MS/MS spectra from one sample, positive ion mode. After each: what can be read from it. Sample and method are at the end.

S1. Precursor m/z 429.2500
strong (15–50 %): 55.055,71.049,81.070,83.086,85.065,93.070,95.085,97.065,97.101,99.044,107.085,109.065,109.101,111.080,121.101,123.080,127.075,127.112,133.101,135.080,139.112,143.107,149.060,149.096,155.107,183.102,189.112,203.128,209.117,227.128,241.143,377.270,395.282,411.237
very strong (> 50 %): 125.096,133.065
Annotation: Ion formula C22H37O8+; adduct and structure open. This scan alone may not settle the call. Observed at 3.2 min.
Peak formulas, by exact mass: 55.055: C4H7+ | 71.049: C4H7O+ | 81.070: C6H9+ | 83.086: C6H11+ | 85.065: C5H9O+ | 93.070: C7H9+ | 95.085: C7H11+ | 97.065: C6H9O+ | 97.101: C7H13+ | 99.044: C5H7O2+ | 107.085: C8H11+ | 109.065: C7H9O+ | 109.101: C8H13+ | 111.080: C7H11O+ | 121.101: C9H13+ | 123.080: C8H11O+ | 125.096: C8H13O+ | 127.075: C7H11O2+ | 127.112: C8H15O+ | 133.065: C9H9O+ | 133.101: C10H13+ | 135.080: C9H11O+ | 139.112: C9H15O+ | 143.107: C8H15O2+ | 149.060: C9H9O2+ | 149.096: C10H13O+ | 155.107: C9H15O2+ | 183.102: C10H15O3+ | 189.112: C9H17O4+ | 203.128: C10H19O4+ | 209.117: C12H17O3+ | 227.128: C12H19O4+ | 241.143: C13H21O4+ | 411.237: C22H35O7+ (loss of H2O)

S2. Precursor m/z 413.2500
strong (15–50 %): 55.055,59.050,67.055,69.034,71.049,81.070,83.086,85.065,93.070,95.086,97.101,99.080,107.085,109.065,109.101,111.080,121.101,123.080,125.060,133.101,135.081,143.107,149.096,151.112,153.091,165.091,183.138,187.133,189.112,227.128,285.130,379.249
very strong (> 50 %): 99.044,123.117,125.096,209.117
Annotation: By mass alone: 133.101 C10H13+, 123.117 C9H15+, 121.101 C9H13+, 109.101 C8H13+, 107.085 C8H11+, 97.101 C7H13+, 95.086 C7H11+, 93.070 C7H9+, 83.086 C6H11+, 81.070 C6H9+, 67.055 C5H7+, 59.050 C3H7O+, 55.055 C4H7+. Formula candidates: C20H38NaO7+ (95% of fragment height). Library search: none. Observed at 3.3 min.

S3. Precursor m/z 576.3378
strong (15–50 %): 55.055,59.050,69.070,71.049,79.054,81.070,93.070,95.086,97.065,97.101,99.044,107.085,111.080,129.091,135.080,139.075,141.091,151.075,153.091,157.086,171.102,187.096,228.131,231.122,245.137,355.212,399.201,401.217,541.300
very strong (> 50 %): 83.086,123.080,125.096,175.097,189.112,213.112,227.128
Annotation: Ion formula probably C28H50NO11+. Observed at 3.4 min.
Peak formulas, by exact mass: 55.055: C4H7+ | 59.050: C3H7O+ | 69.070: C5H9+ | 71.049: C4H7O+ | 79.054: C6H7+ | 81.070: C6H9+ | 83.086: C6H11+ | 93.070: C7H9+ | 95.086: C7H11+ | 97.065: C6H9O+ | 97.101: C7H13+ | 99.044: C5H7O2+ | 107.085: C8H11+ | 111.080: C7H11O+ | 123.080: C8H11O+ | 125.096: C8H13O+ | 129.091: C7H13O2+ | 135.080: C9H11O+ | 139.075: C8H11O2+ | 141.091: C8H13O2+ | 151.075: C9H11O2+ | 153.091: C9H13O2+ | 157.086: C8H13O3+ | 171.102: C9H15O3+ | 175.097: C8H15O4+ | 187.096: C9H15O4+ | 189.112: C9H17O4+ | 213.112: C11H17O4+ | 227.128: C12H19O4+ | 231.122: C11H19O5+ | 245.137: C12H21O5+ | 355.212: C19H31O6+ | 399.201: C20H31O8+ | 401.217: C20H33O8+ | 541.300: C28H45O10+ (loss of H2O + NH3)

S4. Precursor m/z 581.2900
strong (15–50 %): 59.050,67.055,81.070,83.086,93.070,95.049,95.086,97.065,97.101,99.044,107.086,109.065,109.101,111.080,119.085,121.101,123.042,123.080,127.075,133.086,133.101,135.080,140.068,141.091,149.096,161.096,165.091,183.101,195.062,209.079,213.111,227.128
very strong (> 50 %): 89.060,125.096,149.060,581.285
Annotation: By mass alone: 133.101 C10H13+, 121.101 C9H13+, 119.085 C9H11+, 109.101 C8H13+, 107.086 C8H11+, 97.101 C7H13+, 95.086 C7H11+, 93.070 C7H9+, 89.060 C4H9O2+, 83.086 C6H11+, 81.070 C6H9+, 67.055 C5H7+, 59.050 C3H7O+. Formula: undetermined. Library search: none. Observed at 3.4 min.

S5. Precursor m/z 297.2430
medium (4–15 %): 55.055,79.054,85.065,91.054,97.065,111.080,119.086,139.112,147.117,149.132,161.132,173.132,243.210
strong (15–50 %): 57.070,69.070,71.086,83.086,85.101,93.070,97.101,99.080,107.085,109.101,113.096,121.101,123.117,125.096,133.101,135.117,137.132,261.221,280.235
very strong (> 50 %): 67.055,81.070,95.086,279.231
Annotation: A weak lead: FA 18:1;O2, C18H34O4, [M+H-H2O]+. Observed at 3.4 min.
Peak formulas, by exact mass: 55.055: C4H7+ | 57.070: C4H9+ | 67.055: C5H7+ | 69.070: C5H9+ | 71.086: C5H11+ | 79.054: C6H7+ | 81.070: C6H9+ | 83.086: C6H11+ | 85.065: C5H9O+ | 85.101: C6H13+ | 91.054: C7H7+ | 93.070: C7H9+ | 95.086: C7H11+ | 97.065: C6H9O+ | 97.101: C7H13+ | 99.080: C6H11O+ | 107.085: C8H11+ | 109.101: C8H13+ | 111.080: C7H11O+ | 113.096: C7H13O+ | 119.086: C9H11+ | 121.101: C9H13+ | 123.117: C9H15+ | 125.096: C8H13O+ | 133.101: C10H13+ | 135.117: C10H15+ | 137.132: C10H17+ | 139.112: C9H15O+ | 147.117: C11H15+ | 149.132: C11H17+ | 161.132: C12H17+ | 243.210: C18H27+ (loss of 3 H2O) | 261.221: C18H29O+ (loss of 2 H2O) | 279.231: C18H31O2+ (loss of H2O)

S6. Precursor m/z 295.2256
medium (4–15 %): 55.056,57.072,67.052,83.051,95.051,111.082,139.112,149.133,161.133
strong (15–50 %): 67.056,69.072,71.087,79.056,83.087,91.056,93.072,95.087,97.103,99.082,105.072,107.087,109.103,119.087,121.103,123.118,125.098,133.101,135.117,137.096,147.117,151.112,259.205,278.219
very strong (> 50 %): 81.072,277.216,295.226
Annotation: Ion formula C18H31O3+; adduct and structure open. This scan alone may not settle the call. Some main peaks are unassigned, so the spectrum may be mixed. Observed at 3.6 min.

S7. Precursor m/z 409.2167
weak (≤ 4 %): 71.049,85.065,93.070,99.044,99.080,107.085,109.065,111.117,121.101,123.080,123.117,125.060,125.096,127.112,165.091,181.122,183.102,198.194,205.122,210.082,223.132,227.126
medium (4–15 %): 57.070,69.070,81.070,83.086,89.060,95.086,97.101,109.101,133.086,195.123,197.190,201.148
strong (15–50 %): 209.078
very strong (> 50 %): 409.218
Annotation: By mass alone: 123.117 C9H15+, 121.101 C9H13+, 111.117 C8H15+, 109.101 C8H13+, 107.085 C8H11+, 97.101 C7H13+, 95.086 C7H11+, 93.070 C7H9+, 89.060 C4H9O2+, 83.086 C6H11+, 81.070 C6H9+, 69.070 C5H9+, 57.070 C4H9+. Formula: undetermined. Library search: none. Observed at 3.8 min.

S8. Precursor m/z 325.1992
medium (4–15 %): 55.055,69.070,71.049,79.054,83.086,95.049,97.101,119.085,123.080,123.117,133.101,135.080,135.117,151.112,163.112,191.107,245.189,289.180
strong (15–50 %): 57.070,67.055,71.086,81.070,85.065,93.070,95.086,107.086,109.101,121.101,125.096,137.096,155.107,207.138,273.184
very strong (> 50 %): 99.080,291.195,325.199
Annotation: Ion formula probably C18H29O5+. Observed at 3.8 min.
Peak formulas, by exact mass: 55.055: C4H7+ | 57.070: C4H9+ | 67.055: C5H7+ | 69.070: C5H9+ | 71.049: C4H7O+ | 71.086: C5H11+ | 79.054: C6H7+ | 81.070: C6H9+ | 83.086: C6H11+ | 85.065: C5H9O+ | 93.070: C7H9+ | 95.049: C6H7O+ | 95.086: C7H11+ | 97.101: C7H13+ | 99.080: C6H11O+ | 107.086: C8H11+ | 109.101: C8H13+ | 119.085: C9H11+ | 121.101: C9H13+ | 123.080: C8H11O+ | 123.117: C9H15+ | 125.096: C8H13O+ | 133.101: C10H13+ | 135.080: C9H11O+ | 135.117: C10H15+ | 137.096: C9H13O+ | 151.112: C10H15O+ | 155.107: C9H15O2+ | 163.112: C11H15O+ | 191.107: C12H15O2+ | 207.138: C13H19O2+ | 245.189: C17H25O+ (loss of CH4O4) | 289.180: C18H25O3+ (loss of 2 H2O) | 325.199: C18H29O5+ (precursor)

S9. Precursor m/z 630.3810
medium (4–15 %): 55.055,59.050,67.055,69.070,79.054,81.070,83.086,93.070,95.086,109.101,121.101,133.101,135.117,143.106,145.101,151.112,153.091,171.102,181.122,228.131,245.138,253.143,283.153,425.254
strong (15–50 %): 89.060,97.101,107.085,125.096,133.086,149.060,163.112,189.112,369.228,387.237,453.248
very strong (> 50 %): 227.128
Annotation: Likely formula C32H52O11 ([M+NH4]+, ion C32H56NO11+). Observed at 3.8 min.
Peak formulas, by exact mass: 55.055: C4H7+ | 59.050: C3H7O+ | 67.055: C5H7+ | 69.070: C5H9+ | 79.054: C6H7+ | 81.070: C6H9+ | 83.086: C6H11+ | 89.060: C4H9O2+ | 93.070: C7H9+ | 95.086: C7H11+ | 97.101: C7H13+ | 107.085: C8H11+ | 109.101: C8H13+ | 121.101: C9H13+ | 125.096: C8H13O+ | 133.086: C6H13O3+ | 133.101: C10H13+ | 135.117: C10H15+ | 143.106: C8H15O2+ | 145.101: C11H13+ | 149.060: C9H9O2+ | 151.112: C10H15O+ | 153.091: C9H13O2+ | 163.112: C11H15O+ | 171.102: C9H15O3+ | 181.122: C11H17O2+ | 189.112: C9H17O4+ | 227.128: C12H19O4+ | 245.138: C12H21O5+ | 253.143: C14H21O4+ | 283.153: C15H23O5+ | 369.228: C20H33O6+ | 387.237: C20H35O7+ | 425.254: C23H37O7+ | 453.248: C24H37O8+

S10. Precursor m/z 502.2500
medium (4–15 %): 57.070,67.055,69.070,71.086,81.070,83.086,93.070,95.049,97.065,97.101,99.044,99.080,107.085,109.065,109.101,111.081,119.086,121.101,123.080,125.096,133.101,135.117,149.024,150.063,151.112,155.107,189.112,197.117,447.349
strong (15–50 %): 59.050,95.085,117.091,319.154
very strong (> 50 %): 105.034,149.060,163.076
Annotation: By mass alone: 135.117 C10H15+, 133.101 C10H13+, 121.101 C9H13+, 119.086 C9H11+, 109.101 C8H13+, 107.085 C8H11+, 97.101 C7H13+, 95.085 C7H11+, 93.070 C7H9+, 83.086 C6H11+, 81.070 C6H9+, 71.086 C5H11+, 69.070 C5H9+, 67.055 C5H7+, 59.050 C3H7O+, 57.070 C4H9+. Formula: undetermined. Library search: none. Observed at 4.0 min.

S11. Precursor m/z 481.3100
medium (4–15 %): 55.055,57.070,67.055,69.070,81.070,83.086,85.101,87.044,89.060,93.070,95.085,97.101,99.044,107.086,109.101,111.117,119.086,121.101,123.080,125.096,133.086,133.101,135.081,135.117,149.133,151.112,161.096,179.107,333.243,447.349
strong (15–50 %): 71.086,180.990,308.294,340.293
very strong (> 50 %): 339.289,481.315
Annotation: Probably LPE 18:1, C23H46NO7P, as [M+H]+. What was isolated is the M+1 isotope of that ion. Observed at 4.1 min.

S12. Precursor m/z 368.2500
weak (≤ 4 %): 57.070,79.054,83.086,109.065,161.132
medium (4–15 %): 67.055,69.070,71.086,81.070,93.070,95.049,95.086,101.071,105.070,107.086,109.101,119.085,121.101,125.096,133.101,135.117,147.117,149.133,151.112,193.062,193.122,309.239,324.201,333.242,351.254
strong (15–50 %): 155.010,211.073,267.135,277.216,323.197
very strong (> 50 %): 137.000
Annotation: By mass alone: 147.117 C11H15+, 135.117 C10H15+, 121.101 C9H13+, 109.101 C8H13+, 107.086 C8H11+, 101.071 C4H9N2O+, 95.086 C7H11+, 93.070 C7H9+, 81.070 C6H9+, 69.070 C5H9+, 67.055 C5H7+. Formula: undetermined. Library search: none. Observed at 4.1 min.

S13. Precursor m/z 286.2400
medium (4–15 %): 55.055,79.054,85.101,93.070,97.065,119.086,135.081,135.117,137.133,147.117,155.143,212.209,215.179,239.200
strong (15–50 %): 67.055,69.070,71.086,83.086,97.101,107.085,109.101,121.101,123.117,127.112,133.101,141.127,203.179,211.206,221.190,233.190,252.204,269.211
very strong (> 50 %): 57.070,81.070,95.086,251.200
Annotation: Ion formula probably C16H32NO3+. Observed at 4.1 min.
Peak formulas, by exact mass: 55.055: C4H7+ | 57.070: C4H9+ | 67.055: C5H7+ | 69.070: C5H9+ | 71.086: C5H11+ | 79.054: C6H7+ | 81.070: C6H9+ | 83.086: C6H11+ | 85.101: C6H13+ | 93.070: C7H9+ | 95.086: C7H11+ | 97.065: C6H9O+ | 97.101: C7H13+ | 107.085: C8H11+ | 109.101: C8H13+ | 119.086: C9H11+ | 121.101: C9H13+ | 123.117: C9H15+ | 127.112: C8H15O+ | 133.101: C10H13+ | 135.081: C9H11O+ | 135.117: C10H15+ | 137.133: C10H17+ | 141.127: C9H17O+ | 147.117: C11H15+ | 155.143: C10H19O+ | 203.179: C15H23+ (loss of CH9NO3) | 211.206: C14H27O+ (loss of C2H5NO2) | 215.179: C16H23+ (loss of H9NO3) | 221.190: C15H25O+ (loss of CH7NO2) | 233.190: C16H25O+ (loss of 2 H2O + NH3) | 239.200: C15H27O2+ (loss of CH5NO) | 251.200: C16H27O2+ (loss of H2O + NH3) | 269.211: C16H29O3+ (loss of NH3)

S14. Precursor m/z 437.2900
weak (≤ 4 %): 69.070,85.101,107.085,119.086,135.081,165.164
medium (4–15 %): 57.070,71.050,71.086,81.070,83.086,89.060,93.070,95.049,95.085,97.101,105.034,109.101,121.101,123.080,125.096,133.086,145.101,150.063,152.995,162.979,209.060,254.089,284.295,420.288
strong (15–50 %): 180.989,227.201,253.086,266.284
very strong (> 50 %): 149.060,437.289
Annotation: [M+H]+ of C25H40O6; a weak lead is 2-[2-(2-dodecanoyloxyethoxy)ethoxy]ethyl benzoate, CCCCCCCCCCCC(=O)OCCOCCOCCOC(=O)c1ccccc1 or something close to it. Observed at 4.2 min.
Chance of each structure for C25H40O6 [M+H]+: 2-[2-(2-dodecanoyloxyethoxy)ethoxy]ethyl benzoate, CCCCCCCCCCCC(=O)OCCOCCOCCOC(=O)c1ccccc1 60% | something else 40%
Peak formulas, by exact mass: 57.070: C4H9+ | 69.070: C5H9+ | 71.050: C4H7O+ | 71.086: C5H11+ | 81.070: C6H9+ | 83.086: C6H11+ | 85.101: C6H13+ | 93.070: C7H9+ | 95.049: C6H7O+ | 95.085: C7H11+ | 97.101: C7H13+ | 105.034: C7H5O+ | 107.085: C8H11+ | 109.101: C8H13+ | 119.086: C9H11+ | 121.101: C9H13+ | 123.080: C8H11O+ | 125.096: C8H13O+ | 135.081: C9H11O+ | 145.101: C11H13+ | 149.060: C9H9O2+ | 165.164: C12H21+ | 209.060: C14H9O2+ | 227.201: C14H27O2+ | 437.289: C25H41O6+ (precursor)

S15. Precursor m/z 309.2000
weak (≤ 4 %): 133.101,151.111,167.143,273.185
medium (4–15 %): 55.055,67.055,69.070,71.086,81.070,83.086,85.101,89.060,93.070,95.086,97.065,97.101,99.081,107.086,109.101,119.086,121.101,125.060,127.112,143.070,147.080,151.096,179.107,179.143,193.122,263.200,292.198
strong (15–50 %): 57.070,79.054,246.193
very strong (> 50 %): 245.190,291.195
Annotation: By mass alone: 119.086 C9H11+, 109.101 C8H13+, 97.101 C7H13+, 95.086 C7H11+, 93.070 C7H9+, 89.060 C4H9O2+, 83.086 C6H11+, 81.070 C6H9+, 79.054 C6H7+, 71.086 C5H11+, 69.070 C5H9+, 67.055 C5H7+, 57.070 C4H9+. Formula: undetermined. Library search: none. Observed at 4.2 min.

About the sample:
Organism or sample type: Homo sapiens
Instrument: Q Exactive
Study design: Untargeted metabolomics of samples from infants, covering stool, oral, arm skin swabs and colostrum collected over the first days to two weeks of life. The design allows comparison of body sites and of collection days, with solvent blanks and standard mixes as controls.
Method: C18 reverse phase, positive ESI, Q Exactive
Material: oral cavity swab
Extract: ethanol-water (9:1)
Time: day 1
Accession: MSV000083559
